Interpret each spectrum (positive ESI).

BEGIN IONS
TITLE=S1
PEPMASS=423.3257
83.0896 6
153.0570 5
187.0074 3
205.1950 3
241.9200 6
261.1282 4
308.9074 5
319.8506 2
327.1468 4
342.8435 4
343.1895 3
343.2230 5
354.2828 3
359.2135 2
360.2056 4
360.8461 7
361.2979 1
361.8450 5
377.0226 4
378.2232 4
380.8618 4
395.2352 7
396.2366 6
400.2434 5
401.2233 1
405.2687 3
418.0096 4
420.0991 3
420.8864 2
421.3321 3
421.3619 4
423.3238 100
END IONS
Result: Ion formula probably C27H44NaO2+. This ion alone may not settle the call. tR 8.2 min.

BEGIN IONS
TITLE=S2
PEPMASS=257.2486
79.0553 3 C6H7+
83.0866 5 C6H11+
84.0911 4
85.1000 12 C6H13+
95.0831 3
97.0660 7 C6H9O+
97.1099 4
101.0612 5 C5H9O2+
103.0770 3 C5H11O2+
107.0690 2
111.0820 6 C7H11O+
121.1111 5
122.0887 4
126.9594 1
139.0504 4
139.1116 3 C9H15O+
145.1223 2 C8H17O2+
149.1465 3
159.1185 4
173.1487 1
188.1660 2
195.1754 5 C13H23O+ (loss of C3H10O)
213.1828 1 C13H25O2+ (loss of C3H8)
215.2068 3
219.1943 2
237.2185 2
239.1024 2
239.1491 3
239.2360 3 C16H31O+ (loss of H2O)
257.2473 100 precursor
END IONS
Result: Ion formula probably C16H33O2+. (p = 0.86). tR 7.6 min.
Chance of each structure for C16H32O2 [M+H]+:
Tetradecyl acetate, CCCCCCCCCCCCCCOC(C)=O 0.21
Methyl pentadecanoate, CCCCCCCCCCCCCCC(=O)OC 0.09
Palmitic acid, CCCCCCCCCCCCCCCC(=O)O 0.05
none of these 0.65

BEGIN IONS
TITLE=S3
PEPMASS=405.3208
83.0515 5
90.9766 10
103.0436 12
115.1055 5
123.1161 8 C9H15+
131.0691 8 C6H11O3+
155.1832 4
157.0846 7 C8H13O3+
184.0927 9
221.2220 7
222.2310 7
232.9338 6
239.2344 12 C16H31O+
240.2376 7
306.0439 4
313.2757 68 C19H37O3+ (loss of C3H8O3)
314.2780 14
315.2794 4
319.1686 6
319.1984 4
328.8373 5
339.2501 4
344.0387 6
347.6799 6
350.8610 5
359.0396 8
368.2141 6
368.8688 6
372.0025 6
375.2436 4
386.8795 8
387.3112 100 C22H43O5+ (loss of H2O)
388.3105 15
389.3059 6
403.2870 13
403.3976 22
END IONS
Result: Ion formula probably C22H45O6+. (p = 0.59). tR 6.9 min.
Chance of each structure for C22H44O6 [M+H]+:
[3-(2,3-dihydroxypropoxy)-2-hydroxypropyl] hexadecanoate, CCCCCCCCCCCCCCCC(=O)OCC(O)COCC(O)CO 0.21
[2-(2,3-dihydroxypropoxy)-3-hydroxypropyl] hexadecanoate, CCCCCCCCCCCCCCCC(=O)OCC(CO)OCC(O)CO 0.04
CC(C)CCCCCCCCCCCCC(=O)OCC(O)COCC(O)CO 0.03
none of these 0.72

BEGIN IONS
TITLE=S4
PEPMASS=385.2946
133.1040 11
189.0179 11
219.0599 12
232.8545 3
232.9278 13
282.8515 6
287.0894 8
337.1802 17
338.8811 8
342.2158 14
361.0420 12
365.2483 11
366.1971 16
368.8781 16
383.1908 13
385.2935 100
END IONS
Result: Ion formula probably C20H42NaO5+. This ion alone may not settle the call. tR 6.7 min.

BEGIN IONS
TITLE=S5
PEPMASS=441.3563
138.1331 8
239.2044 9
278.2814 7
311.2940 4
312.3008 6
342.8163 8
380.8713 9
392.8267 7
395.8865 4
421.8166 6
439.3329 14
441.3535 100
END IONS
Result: Ion formula probably C24H50NaO5+. This ion alone may not settle the call. tR 8.0 min.

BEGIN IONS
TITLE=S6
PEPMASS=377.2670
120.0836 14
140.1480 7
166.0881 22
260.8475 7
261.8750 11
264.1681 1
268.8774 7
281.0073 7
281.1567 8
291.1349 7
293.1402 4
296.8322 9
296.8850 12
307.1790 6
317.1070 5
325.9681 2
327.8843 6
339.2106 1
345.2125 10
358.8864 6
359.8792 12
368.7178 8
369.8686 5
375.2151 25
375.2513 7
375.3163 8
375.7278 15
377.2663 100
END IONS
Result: Ion formula C21H38NaO4+; adduct and structure open. This ion alone may not settle the call. tR 7.0 min.

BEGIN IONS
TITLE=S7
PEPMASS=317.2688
85.1004 8 C6H13+
95.0886 24
109.1011 22 C8H13+
110.1053 6
113.0569 6
123.1155 15 C9H15+
124.1181 8
125.1380 9
165.1613 8
175.1498 7
209.0948 6
217.0745 7
225.2216 100 C15H29O+ (loss of C3H8O3)
226.0663 9
226.2263 23
227.2284 11
230.9413 10
243.2334 19 C15H31O2+ (loss of C3H6O2)
245.1086 5
248.9457 11
252.1512 9
267.9053 8
277.0956 6
279.1601 5
280.1363 7
282.9062 6
283.1809 7
297.1726 27
299.2149 6
299.2596 95 C18H35O3+ (loss of H2O)
300.1870 4
300.2620 11
315.1805 9
315.2049 7
315.2629 8
317.2651 6
END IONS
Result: Likely formula C18H36O4 ([M+H]+, ion C18H37O4+). (p = 0.98). tR 6.9 min.

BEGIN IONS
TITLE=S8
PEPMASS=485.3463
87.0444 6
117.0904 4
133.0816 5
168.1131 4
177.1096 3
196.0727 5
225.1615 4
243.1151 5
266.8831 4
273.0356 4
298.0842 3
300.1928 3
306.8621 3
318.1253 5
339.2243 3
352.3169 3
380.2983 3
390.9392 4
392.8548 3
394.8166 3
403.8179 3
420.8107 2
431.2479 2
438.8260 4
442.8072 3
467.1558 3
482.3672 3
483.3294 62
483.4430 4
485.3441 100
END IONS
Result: Ion formula C25H50NaO7+; adduct and structure open. This ion alone may not settle the call. tR 7.2 min.

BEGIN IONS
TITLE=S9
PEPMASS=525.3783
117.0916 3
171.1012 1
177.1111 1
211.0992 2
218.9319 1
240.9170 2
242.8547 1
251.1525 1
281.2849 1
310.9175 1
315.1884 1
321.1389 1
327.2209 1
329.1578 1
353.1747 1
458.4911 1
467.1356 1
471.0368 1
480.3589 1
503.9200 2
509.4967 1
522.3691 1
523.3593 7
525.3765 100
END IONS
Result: Ion formula C28H54NaO7+; adduct and structure open. This scan alone may not settle the call. tR 7.7 min.

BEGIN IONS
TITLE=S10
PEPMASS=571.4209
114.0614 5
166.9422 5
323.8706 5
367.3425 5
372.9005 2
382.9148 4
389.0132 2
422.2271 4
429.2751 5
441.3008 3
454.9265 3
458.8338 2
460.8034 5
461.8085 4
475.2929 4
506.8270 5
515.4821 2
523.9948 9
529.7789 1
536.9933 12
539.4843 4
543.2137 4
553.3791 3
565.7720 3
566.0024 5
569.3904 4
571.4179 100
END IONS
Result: Ion formula probably C30H60NaO8+. This ion alone may not settle the call. tR 8.1 min.

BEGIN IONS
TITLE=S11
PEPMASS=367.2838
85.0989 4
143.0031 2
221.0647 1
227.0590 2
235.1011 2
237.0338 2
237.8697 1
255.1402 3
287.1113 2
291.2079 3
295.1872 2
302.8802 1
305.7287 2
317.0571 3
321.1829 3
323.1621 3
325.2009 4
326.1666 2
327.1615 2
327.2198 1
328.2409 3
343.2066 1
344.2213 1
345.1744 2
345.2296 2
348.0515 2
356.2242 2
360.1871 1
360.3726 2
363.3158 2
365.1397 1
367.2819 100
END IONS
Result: Ion formula C20H40NaO4+; adduct and structure open. This ion alone may not settle the call. tR 7.4 min.

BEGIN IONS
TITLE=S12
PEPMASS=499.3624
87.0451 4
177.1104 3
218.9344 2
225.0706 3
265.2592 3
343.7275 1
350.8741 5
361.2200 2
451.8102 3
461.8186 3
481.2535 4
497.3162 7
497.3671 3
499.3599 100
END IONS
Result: Ion formula C26H52NaO7+; adduct and structure open. This ion alone may not settle the call. tR 7.7 min.

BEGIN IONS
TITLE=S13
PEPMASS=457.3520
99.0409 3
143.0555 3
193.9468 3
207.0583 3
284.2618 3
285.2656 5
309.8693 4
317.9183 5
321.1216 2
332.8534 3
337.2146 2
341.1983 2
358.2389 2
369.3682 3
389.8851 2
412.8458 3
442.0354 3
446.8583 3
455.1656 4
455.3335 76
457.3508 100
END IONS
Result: Ion formula C24H50NaO6+; adduct and structure open. This ion alone may not settle the call. tR 7.4 min.

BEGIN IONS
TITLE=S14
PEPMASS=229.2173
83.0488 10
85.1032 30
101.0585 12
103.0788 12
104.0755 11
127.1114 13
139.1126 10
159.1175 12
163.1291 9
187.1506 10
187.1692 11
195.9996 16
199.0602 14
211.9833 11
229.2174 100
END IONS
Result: Ion formula probably C14H29O2+. tR 7.0 min.

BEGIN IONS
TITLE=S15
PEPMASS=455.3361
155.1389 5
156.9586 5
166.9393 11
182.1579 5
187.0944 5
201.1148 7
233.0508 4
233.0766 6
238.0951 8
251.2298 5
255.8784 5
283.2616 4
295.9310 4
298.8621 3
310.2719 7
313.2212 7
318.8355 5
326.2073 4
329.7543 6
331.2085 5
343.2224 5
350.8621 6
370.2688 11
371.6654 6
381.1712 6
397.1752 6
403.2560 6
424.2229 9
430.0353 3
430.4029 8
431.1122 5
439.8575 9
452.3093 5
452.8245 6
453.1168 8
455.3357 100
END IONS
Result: Ion formula probably C24H48NaO6+. This ion alone may not settle the call. tR 7.4 min.

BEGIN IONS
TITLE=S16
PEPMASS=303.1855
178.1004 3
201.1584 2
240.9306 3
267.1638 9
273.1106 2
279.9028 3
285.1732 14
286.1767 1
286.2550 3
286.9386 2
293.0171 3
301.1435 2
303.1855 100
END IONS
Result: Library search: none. No formula scored well. Losses from the precursor: H2O to 285.1732, 2 H2O to 267.1638. tR 7.0 min.

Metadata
Source: Homo sapiens
Instrument: maXis
Study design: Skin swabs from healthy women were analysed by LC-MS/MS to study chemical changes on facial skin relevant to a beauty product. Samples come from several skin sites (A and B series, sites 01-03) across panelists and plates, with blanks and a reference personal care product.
Sample metadata: clinical group: healthy; extract: ethanol-water 1:1; material: facial skin swab; method: C18 reverse phase, ESI positive, maXis
Study: Shiseido skin samples
Keywords: skin, beauty products
Accession: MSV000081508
